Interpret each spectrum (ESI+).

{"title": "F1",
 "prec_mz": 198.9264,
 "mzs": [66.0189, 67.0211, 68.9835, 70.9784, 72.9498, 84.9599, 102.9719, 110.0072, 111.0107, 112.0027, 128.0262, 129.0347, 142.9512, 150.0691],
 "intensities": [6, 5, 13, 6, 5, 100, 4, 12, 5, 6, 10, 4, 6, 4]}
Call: Reads as inorganic or metal-containing ion. This scan alone may not settle the call. (p = 0.76). RT 41 s.

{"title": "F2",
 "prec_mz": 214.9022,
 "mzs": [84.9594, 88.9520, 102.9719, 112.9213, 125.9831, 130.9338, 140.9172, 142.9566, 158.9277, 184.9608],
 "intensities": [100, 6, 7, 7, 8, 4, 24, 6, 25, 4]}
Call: Reads as inorganic or metal-containing ion. (p = 0.80). RT 43 s.

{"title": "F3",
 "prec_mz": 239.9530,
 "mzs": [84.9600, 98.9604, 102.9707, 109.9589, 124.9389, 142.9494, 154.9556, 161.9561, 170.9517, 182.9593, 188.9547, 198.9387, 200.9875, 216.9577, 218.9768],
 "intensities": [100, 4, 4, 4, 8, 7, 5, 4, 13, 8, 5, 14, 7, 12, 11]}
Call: Reads as inorganic or metal-containing ion. (p = 0.80). RT 44 s.

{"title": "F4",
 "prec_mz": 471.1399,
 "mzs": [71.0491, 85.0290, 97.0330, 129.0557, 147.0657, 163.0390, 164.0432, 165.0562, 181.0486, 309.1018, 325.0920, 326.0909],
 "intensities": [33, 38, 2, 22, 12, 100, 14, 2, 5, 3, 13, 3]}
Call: Reads as metal adduct ion. (p = 0.58). RT 351 s.

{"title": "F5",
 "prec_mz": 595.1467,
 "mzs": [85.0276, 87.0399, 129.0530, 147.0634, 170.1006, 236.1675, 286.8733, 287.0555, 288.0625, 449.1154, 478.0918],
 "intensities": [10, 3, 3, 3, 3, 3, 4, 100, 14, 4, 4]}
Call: Ion C30H27O13+, likely [M+H]+ of C30H26O13; structure open. Likely class: Flavonoids. (p = 0.70). RT 367 s.
Annotated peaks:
  85.0276 C4H5O2+
  287.0555 C15H11O6+
Chance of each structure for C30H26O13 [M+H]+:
  Tiliroside, O=C(C=Cc1ccc(O)cc1)OCC1OC(Oc2c(-c3ccc(O)cc3)oc3cc(O)cc(O)c3c2=O)C(O)C(O)C1O: 0.10
  buddlenoid A, O=C(C=Cc1ccc(O)cc1)OCC1OC(Oc2cc(O)c3c(=O)c(O)c(-c4ccc(O)cc4)oc3c2)C(O)C(O)C1O: 0.05
  O=C(C=Cc1ccc(O)cc1)OCC1OC(Oc2cc3c(O)cc(=O)cc-3oc2-c2ccc(O)c(O)c2)C(O)C(O)C1O: 0.04
  7-O-(4-Hydroxycinnamoyl) astragalin, O=C(C=Cc1ccc(O)cc1)Oc1cc(O)c2c(=O)c(OC3OC(CO)C(O)C(O)C3O)c(-c3ccc(O)cc3)oc2c1: 0.03
  something else: 0.78

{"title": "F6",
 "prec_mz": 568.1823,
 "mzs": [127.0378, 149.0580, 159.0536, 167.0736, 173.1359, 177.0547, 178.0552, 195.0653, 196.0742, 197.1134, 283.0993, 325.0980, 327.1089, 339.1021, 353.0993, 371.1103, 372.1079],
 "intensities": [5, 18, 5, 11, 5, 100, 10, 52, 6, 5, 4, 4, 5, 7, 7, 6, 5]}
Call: Ion C22H34NO16+, likely [M+NH4]+ of C22H30O16; structure open. (p = 0.89). RT 427 s.
Annotated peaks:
  127.0378 C6H7O3+
  149.0580 C9H9O2+
  177.0547 C10H9O3+
  195.0653 C10H11O4+
  196.0742 C13H10NO+
  327.1089 C15H19O8+
  371.1103 C20H19O7+ (loss of C2H15NO9)
  372.1079 C19H18NO7+ (loss of C3H16O9)

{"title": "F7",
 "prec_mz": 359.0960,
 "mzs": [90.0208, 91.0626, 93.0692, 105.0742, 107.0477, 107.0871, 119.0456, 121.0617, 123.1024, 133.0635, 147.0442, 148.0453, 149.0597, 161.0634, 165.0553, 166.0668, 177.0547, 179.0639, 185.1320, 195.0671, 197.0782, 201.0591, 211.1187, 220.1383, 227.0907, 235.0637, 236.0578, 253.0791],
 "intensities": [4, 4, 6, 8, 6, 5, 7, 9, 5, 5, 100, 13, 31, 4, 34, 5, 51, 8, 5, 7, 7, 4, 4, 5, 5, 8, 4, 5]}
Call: Best ion formula, uncertain: C15H19O10+. Another ion of the same compound would help confirm this. (p = 0.53). RT 435 s.
Annotated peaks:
  93.0692 C7H9+
  107.0477 C7H7O+
  107.0871 C8H11+
  133.0635 C9H9O+
  147.0442 C9H7O2+
  149.0597 C9H9O2+
  165.0553 C9H9O3+ (loss of C6H10O7)
  177.0547 C10H9O3+ (loss of C5H10O7)
  195.0671 C10H11O4+ (loss of C5H8O6)
  201.0591 C5H13O8+ (loss of C10H6O2)
  227.0907 C11H15O5+ (loss of C4H4O5)

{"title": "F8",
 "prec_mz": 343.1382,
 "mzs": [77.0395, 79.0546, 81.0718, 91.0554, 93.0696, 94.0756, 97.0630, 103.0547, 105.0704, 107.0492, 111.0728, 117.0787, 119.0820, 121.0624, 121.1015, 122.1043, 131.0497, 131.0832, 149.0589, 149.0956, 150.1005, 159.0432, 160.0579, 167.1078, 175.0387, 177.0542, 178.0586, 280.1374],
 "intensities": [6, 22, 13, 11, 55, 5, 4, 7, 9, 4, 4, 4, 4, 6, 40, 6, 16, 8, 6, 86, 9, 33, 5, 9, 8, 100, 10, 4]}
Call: Best ion formula, uncertain: C16H23O8+. (p = 0.71). RT 441 s.
Annotated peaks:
  77.0395 C6H5+
  79.0546 C6H7+
  91.0554 C7H7+
  93.0696 C7H9+
  97.0630 C6H9O+
  103.0547 C8H7+
  105.0704 C8H9+
  121.1015 C9H13+
  131.0497 C9H7O+
  149.0589 C9H9O2+ (loss of C7H14O6)
  149.0956 C10H13O+ (loss of C6H10O7)
  159.0432 C10H7O2+ (loss of C6H16O6)
  167.1078 C10H15O2+ (loss of C6H8O6)
  175.0387 C10H7O3+ (loss of C6H16O5)
  177.0542 C10H9O3+ (loss of C6H14O5)

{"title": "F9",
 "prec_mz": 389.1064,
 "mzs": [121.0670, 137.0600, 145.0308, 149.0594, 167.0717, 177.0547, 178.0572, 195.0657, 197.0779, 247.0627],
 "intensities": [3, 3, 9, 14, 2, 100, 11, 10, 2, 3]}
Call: Best ion formula, uncertain: C16H21O11+. Another ion of the same compound would help confirm this. (p = 0.55). RT 447 s.
Annotated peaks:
  149.0594 C9H9O2+
  177.0547 C10H9O3+
  195.0657 C10H11O4+ (loss of C6H10O7)

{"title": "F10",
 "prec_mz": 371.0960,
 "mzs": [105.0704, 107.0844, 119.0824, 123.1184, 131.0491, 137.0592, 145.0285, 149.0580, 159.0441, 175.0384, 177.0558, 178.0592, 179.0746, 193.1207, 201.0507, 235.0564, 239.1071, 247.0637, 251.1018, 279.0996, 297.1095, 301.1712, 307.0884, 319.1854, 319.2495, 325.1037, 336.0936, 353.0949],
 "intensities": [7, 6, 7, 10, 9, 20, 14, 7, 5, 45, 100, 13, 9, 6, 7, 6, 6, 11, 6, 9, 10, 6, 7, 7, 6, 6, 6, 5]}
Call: Best ion formula, uncertain: C16H19O10+. (p = 0.59). RT 448 s.
Annotated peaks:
  105.0704 C8H9+
  107.0844 C8H11+
  123.1184 C9H15+
  131.0491 C9H7O+
  137.0592 C8H9O2+
  145.0285 C9H5O2+
  149.0580 C9H9O2+
  159.0441 C10H7O2+
  175.0384 C10H7O3+ (loss of C6H12O7)
  177.0558 C10H9O3+ (loss of C6H10O7)
  193.1207 C12H17O2+ (loss of C4H2O8)

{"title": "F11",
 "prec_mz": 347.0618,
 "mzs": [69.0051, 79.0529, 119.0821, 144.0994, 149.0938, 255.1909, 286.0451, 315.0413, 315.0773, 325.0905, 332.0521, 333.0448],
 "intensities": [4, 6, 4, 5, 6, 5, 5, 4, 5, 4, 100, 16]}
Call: Reads as metal adduct ion. This scan alone may not settle the call. (p = 0.60). RT 524 s.

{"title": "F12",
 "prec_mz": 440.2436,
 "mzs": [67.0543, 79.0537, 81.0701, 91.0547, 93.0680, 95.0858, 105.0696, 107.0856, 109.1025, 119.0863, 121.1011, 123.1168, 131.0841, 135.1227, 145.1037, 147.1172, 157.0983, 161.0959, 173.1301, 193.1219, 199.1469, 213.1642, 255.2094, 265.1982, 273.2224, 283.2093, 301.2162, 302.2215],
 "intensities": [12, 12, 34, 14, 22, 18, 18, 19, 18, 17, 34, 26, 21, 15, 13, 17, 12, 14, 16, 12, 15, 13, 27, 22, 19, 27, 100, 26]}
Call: Best ion formula, uncertain: C23H38NO5S+. (p = 0.68). RT 755 s.
Annotated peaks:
  67.0543 C5H7+
  79.0537 C6H7+
  81.0701 C6H9+
  91.0547 C7H7+
  93.0680 C7H9+
  95.0858 C7H11+
  105.0696 C8H9+
  107.0856 C8H11+
  109.1025 C8H13+
  119.0863 C9H11+
  121.1011 C9H13+
  123.1168 C9H15+
  131.0841 C10H11+
  145.1037 C8H17S+
  147.1172 C11H15+
  161.0959 C11H13O+
  193.1219 C12H17O2+
  199.1469 C15H19+
  213.1642 C16H21+
  255.2094 C19H27+ (loss of C4H11NO5S)
  283.2093 C17H31OS+ (loss of C6H7NO4)

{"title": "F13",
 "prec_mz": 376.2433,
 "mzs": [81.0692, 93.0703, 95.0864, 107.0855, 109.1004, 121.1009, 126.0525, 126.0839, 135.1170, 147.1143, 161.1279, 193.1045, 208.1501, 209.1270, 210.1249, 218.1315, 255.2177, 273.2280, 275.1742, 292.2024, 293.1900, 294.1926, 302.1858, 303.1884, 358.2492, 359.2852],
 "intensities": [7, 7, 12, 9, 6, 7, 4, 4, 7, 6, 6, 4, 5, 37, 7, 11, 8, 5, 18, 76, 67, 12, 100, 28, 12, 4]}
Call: Best ion formula, uncertain: C22H34NO4+. This scan alone may not settle the call. (p = 0.61). RT 771 s.
Annotated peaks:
  81.0692 C6H9+
  93.0703 C7H9+
  95.0864 C7H11+
  107.0855 C8H11+
  109.1004 C8H13+
  121.1009 C9H13+
  135.1170 C10H15+
  293.1900 C21H25O+ (loss of CH9NO3)

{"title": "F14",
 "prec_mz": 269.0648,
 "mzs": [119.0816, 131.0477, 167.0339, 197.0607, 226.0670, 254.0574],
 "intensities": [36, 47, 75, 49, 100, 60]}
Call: Probably not a sample metabolite as such: calcium adduct ion, CaC11H17O5+. (p = 0.64). RT 872 s.

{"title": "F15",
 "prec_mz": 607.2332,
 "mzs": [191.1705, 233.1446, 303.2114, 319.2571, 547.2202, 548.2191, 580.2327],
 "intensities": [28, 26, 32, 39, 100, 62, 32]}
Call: Best ion formula, uncertain: C28H40NaO13+. This scan alone may not settle the call. (p = 0.82). RT 1183 s.

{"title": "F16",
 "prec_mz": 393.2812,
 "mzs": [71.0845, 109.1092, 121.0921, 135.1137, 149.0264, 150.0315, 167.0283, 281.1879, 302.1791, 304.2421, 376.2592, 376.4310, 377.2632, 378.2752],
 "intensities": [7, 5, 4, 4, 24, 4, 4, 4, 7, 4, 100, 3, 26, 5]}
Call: Best ion formula, uncertain: C21H37N4O3+. This scan alone may not settle the call. (p = 0.76). RT 1406 s.
Annotated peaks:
  71.0845 C5H11+
  376.2592 C21H34N3O3+ (loss of NH3)
Chance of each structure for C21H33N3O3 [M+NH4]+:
  CC(C)(C)C(=O)Nc1cc(NC(=O)C(C)(C)C)cc(NC(=O)C(C)(C)C)c1: 0.46
  N-[3,5-bis(2-methylbutanoylamino)phenyl]-2-methylbutanamide, CCC(C)C(=O)Nc1cc(NC(=O)C(C)CC)cc(NC(=O)C(C)CC)c1: 0.03
  something else: 0.51

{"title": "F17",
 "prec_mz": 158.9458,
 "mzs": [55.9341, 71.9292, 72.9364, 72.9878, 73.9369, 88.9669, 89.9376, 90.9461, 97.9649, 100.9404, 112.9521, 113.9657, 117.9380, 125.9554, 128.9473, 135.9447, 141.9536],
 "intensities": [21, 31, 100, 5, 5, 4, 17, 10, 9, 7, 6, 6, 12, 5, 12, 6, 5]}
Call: Reads as inorganic or metal-containing ion. (p = 0.80). RT 1669 s.

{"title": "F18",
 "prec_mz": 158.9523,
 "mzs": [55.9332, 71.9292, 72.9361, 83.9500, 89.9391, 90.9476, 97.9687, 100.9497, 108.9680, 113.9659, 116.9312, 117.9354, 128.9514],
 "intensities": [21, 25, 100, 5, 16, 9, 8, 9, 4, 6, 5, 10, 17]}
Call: Reads as inorganic or metal-containing ion. (p = 0.80). RT 1672 s.

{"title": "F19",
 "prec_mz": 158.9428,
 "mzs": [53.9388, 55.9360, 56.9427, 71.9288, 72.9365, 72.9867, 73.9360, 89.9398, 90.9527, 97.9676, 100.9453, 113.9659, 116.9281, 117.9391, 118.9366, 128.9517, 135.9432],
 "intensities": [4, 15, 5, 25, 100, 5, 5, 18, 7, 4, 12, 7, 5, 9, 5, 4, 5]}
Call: Reads as inorganic or metal-containing ion. (p = 0.80). RT 1678 s.

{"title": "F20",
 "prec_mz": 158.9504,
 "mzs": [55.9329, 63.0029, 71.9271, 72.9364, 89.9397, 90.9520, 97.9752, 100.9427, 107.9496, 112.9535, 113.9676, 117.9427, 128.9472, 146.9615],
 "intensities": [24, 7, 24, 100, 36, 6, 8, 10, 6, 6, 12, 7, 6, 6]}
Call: Reads as inorganic or metal-containing ion. (p = 0.80). RT 1683 s.

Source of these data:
Species: Eremophila platycalyx
Acquired on: micrOTOF-Q II
Setting: eremean
Material: leaf extract
Phylogenetic clade: h11
Study: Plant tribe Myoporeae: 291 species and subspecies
